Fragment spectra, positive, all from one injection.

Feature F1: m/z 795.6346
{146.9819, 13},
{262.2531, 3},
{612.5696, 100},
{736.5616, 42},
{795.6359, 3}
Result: Likely formula C44H89N2O6P ([M+Na]+, ion C44H89N2NaO6P+). Likely class: Sphingolipids. Estimated probability 0.76. It comes off at 1368 s.
Peak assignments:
146.9819 = C2H5NaO4P+
736.5616 = C41H80NNaO6P+ (C3H9N lost)
795.6359 = precursor

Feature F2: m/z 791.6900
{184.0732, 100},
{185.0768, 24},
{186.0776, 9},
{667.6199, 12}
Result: Ion formula probably C45H94N2O6P+. The selected precursor is its M+2 isotope peak. Estimated probability 0.51. It comes off at 1417 s.

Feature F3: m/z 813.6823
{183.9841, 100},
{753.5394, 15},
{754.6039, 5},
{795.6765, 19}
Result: Ion formula probably C47H94N2O6P+. This scan alone may not settle the call. Some main peaks are unassigned, so the spectrum may be mixed. It comes off at 1412 s.

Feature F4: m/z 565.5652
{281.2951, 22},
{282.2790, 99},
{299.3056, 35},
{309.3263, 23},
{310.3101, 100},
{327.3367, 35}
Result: Likely N-[2-(hexadecanoylamino)ethyl]octadecanamide, CCCCCCCCCCCCCCCCCC(=O)NCCNC(=O)CCCCCCCCCCCCCCC or a close isomer (C36H72N2O2, [M+H]+). Likely class: Fatty Acyls. Estimated probability 0.73. It comes off at 1369 s.
Possible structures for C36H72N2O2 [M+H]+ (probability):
N-[2-(hexadecanoylamino)ethyl]octadecanamide, CCCCCCCCCCCCCCCCCC(=O)NCCNC(=O)CCCCCCCCCCCCCCC 0.73
not listed 0.27
Peak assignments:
281.2951 = C18H37N2+
282.2790 = C18H36NO+
299.3056 = C18H39N2O+
309.3263 = C20H41N2+
310.3101 = C20H40NO+
327.3367 = C20H43N2O+

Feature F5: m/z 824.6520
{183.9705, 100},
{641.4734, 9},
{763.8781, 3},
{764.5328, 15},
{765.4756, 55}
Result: Ion formula probably C48H91NO7P+. This scan alone may not settle the call. Some main peaks are unassigned, so the spectrum may be mixed. It comes off at 1355 s.

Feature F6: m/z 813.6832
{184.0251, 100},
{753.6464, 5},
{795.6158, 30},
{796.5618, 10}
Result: Likely formula C47H93N2O6P ([M+H]+, ion C47H94N2O6P+). Likely class: Sphingolipids. This scan alone may not settle the call. Estimated probability 0.79. It comes off at 1437 s.

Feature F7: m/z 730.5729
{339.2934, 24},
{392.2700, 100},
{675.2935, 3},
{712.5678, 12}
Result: Ion formula probably C41H81NO7P+. Likely class: Glycerophospholipids. Estimated probability 0.75. It comes off at 1384 s.

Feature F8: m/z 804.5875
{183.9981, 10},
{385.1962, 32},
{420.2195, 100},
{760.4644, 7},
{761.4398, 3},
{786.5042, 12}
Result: Composition C47H83NO7P+; not identified further. Likely class: Glycerophospholipids. This scan alone may not settle the call. Estimated probability 0.98. It comes off at 1364 s.

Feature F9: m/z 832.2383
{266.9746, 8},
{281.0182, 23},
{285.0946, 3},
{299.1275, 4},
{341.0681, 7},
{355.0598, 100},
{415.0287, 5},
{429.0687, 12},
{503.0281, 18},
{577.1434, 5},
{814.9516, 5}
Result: Likely siloxane background ion. This scan alone may not settle the call. Estimated probability 0.93. It comes off at 1412 s.

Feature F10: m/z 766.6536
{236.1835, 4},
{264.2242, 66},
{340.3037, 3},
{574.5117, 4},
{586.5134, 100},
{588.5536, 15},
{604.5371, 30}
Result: Ion formula probably C46H88NO7+. This scan alone may not settle the call. It comes off at 1410 s.

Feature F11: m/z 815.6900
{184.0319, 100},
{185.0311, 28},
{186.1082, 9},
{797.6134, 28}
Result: A weak lead: SM 42:2;O2, C47H93N2O6P, [M+H]+. The selected precursor is its M+2 isotope peak. Estimated probability 0.53. It comes off at 1388 s.

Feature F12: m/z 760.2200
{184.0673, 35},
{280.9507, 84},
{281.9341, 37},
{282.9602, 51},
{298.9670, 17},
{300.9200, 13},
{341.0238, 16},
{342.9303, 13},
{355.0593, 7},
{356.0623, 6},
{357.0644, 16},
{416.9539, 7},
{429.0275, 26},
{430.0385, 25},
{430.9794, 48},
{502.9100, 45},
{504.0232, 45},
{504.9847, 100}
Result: Likely siloxane background ion. This scan alone may not settle the call. Estimated probability 0.93. It comes off at 1362 s.

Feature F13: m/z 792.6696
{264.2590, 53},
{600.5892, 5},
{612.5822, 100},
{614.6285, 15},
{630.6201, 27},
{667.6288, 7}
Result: Likely the lipid HexCer 42:2;O2 (C48H91NO8, [M+H-H2O]+). This scan alone may not settle the call. Estimated probability 0.76. It comes off at 1408 s.
Peak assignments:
612.5822 = C42H76O2+•
630.6201 = C42H80NO2+

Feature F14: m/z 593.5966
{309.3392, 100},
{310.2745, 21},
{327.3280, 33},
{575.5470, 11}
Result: Composition C38H77N2O2+; not identified further. This scan alone may not settle the call. Estimated probability 0.96. It comes off at 1432 s.
Peak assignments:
310.2745 = C19H36NO2+

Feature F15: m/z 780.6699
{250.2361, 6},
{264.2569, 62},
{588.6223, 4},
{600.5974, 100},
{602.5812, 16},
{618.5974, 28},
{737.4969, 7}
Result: Composition C47H90NO7+; not identified further. This scan alone may not settle the call. It comes off at 1436 s.

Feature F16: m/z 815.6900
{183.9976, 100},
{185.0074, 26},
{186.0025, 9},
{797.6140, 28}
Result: Ion formula probably C47H94N2O6P+. The selected precursor is its M+2 isotope peak. It comes off at 1399 s.

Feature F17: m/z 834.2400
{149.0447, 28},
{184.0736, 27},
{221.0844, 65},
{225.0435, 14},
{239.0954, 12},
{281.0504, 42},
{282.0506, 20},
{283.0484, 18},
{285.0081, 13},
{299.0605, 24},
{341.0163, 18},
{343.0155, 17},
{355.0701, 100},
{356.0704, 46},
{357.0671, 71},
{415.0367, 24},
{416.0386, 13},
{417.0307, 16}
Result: By mass alone: 149.0447 C5H9O5+. It comes off at 1412 s.

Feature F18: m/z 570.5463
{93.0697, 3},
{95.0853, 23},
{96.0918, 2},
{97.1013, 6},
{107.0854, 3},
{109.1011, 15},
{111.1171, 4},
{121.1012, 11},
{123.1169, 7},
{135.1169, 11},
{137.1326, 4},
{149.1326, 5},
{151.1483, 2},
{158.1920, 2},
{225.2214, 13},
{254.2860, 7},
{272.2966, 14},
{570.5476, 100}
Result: By mass alone: 151.1483 C11H19+, 149.1326 C11H17+, 137.1326 C10H17+, 135.1169 C10H15+, 123.1169 C9H15+, 121.1012 C9H13+, 111.1171 C8H15+, 109.1011 C8H13+, 107.0854 C8H11+, 97.1013 C7H13+, 95.0853 C7H11+, 93.0697 C7H9+. It comes off at 1355 s.

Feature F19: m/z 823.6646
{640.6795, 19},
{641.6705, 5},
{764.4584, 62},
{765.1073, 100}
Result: Composition C46H93N2NaO6P+; not identified further. This scan alone may not settle the call. Some main peaks are unassigned, so the spectrum may be mixed. It comes off at 1421 s.

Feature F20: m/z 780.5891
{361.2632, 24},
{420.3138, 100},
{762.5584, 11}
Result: Ion formula probably C45H83NO7P+. This scan alone may not settle the call. Estimated probability 0.72. It comes off at 1378 s.
Peak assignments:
762.5584 = C45H79O7P+•

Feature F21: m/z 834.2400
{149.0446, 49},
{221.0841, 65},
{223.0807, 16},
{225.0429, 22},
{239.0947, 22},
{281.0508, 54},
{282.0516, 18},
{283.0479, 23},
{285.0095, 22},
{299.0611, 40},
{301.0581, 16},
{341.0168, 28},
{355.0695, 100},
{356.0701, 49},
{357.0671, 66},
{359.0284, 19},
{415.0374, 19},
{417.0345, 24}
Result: By mass alone: 149.0446 C5H9O5+. It comes off at 1403 s.

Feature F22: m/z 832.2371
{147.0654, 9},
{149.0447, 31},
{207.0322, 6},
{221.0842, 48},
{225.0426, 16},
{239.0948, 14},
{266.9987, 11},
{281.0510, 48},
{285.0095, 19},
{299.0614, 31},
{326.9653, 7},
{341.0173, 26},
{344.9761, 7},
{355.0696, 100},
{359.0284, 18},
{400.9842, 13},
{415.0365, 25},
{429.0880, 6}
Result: By mass alone: 149.0447 C5H9O5+, 147.0654 C6H11O4+. It comes off at 1403 s.

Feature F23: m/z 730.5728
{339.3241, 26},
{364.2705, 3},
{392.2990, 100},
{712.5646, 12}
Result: Composition C41H81NO7P+; not identified further. It comes off at 1374 s.

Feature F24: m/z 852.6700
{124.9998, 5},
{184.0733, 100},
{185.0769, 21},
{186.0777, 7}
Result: A weak lead: PC O-42:5, C50H92NO7P, [M+H]+. The selected precursor is its M+2 isotope peak. Estimated probability 0.56. It comes off at 1371 s.

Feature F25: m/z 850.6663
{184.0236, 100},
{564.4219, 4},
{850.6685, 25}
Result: Ion formula probably C50H93NO7P+. This scan alone may not settle the call. It comes off at 1371 s.

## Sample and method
Organism: Homo sapiens
Acquired on: LTQ Velos ETD
Material: blood plasma
Clinical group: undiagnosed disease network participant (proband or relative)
Method: LC-MS/MS lipidomics, positive mode
Study: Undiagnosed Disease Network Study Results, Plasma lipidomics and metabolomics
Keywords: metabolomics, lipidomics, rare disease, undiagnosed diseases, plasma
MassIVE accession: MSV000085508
